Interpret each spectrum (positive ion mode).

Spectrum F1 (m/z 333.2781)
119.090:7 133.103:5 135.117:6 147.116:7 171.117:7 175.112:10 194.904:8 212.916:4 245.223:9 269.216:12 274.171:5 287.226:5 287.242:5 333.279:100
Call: Tentative composition C22H37O2+. Observed at 267 s.

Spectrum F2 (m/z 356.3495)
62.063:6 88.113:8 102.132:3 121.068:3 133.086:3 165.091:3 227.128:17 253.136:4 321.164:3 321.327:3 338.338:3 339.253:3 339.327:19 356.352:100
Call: Tentative composition C22H46NO2+. This scan alone may not settle the call. Observed at 254 s.

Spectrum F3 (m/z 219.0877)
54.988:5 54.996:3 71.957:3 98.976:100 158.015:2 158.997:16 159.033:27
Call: Likely metal adduct ion. Observed at 259 s.

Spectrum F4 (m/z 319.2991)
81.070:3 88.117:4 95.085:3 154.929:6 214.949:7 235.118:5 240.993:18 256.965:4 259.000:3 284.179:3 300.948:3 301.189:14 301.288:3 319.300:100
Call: Tentative composition C22H39O+. This ion alone may not settle the call. Observed at 231 s.

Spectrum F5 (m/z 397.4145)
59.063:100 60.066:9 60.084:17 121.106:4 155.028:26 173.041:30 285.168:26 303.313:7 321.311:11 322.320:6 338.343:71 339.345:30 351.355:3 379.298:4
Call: Likely formula C25H53N2O ([M]+, ion C25H53N2O+). Observed at 270 s.

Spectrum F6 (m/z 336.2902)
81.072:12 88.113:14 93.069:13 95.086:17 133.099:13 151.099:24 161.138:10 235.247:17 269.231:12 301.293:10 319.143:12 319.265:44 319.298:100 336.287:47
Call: Tentative composition C21H38NO2+. Observed at 238 s.

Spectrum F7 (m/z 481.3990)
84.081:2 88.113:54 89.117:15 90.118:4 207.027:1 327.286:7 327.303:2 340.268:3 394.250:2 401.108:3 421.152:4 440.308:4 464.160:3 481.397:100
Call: Tentative composition C28H53N2O4+. This ion alone may not settle the call. Observed at 231 s.

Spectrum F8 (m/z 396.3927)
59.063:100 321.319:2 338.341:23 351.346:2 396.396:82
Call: Tentative composition C24H50N3O+. This ion alone may not settle the call. Observed at 270 s.

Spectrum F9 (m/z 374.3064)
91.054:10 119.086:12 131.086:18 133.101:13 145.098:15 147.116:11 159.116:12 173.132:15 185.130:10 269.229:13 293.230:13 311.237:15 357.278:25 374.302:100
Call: Fragments with one fitting formula: 147.116 C11H15+, 133.101 C10H13+, 131.086 C10H11+, 119.086 C9H11+, 91.054 C7H7+. Often a marker: 91.054 (benzyl or tropylium); isomers are possible. Formula candidates: C24H40NO2+, score 0.33. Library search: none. Observed at 254 s.

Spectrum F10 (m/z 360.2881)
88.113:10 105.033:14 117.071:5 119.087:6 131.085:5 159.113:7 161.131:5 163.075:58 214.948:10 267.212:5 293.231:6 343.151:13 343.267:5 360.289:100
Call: Tentative composition C23H38NO2+. This scan alone may not settle the call. Observed at 228 s.
Annotated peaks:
360.289: precursor
267.212: C20H27+
163.075: C10H11O2+
131.085: C10H11+
117.071: C9H9+
105.033: C7H5O+
88.113: C5H14N+

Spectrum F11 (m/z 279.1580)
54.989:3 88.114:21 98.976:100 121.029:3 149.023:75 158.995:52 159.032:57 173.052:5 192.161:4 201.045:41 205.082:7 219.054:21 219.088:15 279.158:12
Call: Likely calcium adduct ion: CaC10H27N2O4+. Observed at 260 s.

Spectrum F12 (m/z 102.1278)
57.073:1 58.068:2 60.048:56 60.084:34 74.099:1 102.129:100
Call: Tentative composition C6H16N+. Observed at 259 s.

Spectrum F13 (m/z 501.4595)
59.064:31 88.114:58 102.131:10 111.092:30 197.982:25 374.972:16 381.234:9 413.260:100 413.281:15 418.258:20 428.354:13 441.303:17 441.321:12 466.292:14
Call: Fragments with one fitting formula: 111.092 C6H11N2+. No confident formula. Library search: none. Observed at 235 s.

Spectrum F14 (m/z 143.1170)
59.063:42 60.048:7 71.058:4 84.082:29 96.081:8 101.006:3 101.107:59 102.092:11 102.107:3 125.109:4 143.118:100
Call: Likely formula C7H14N2O ([M+H]+, ion C7H15N2O+). Observed at 269 s.
Annotated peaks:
143.118: precursor
102.092: C5H12NO+
101.107: C5H13N2+
96.081: C6H10N+
84.082: C5H10N+

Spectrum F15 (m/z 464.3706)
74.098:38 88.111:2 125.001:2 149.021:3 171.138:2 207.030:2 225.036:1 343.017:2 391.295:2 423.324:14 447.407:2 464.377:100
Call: Tentative composition C28H50NO4+. This scan alone may not settle the call. Observed at 260 s.

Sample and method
Organism or sample type: Mus musculus
Sample: genotype: db/db; health: diabetic; material: sciatic nerve; enos background: +/+
Project: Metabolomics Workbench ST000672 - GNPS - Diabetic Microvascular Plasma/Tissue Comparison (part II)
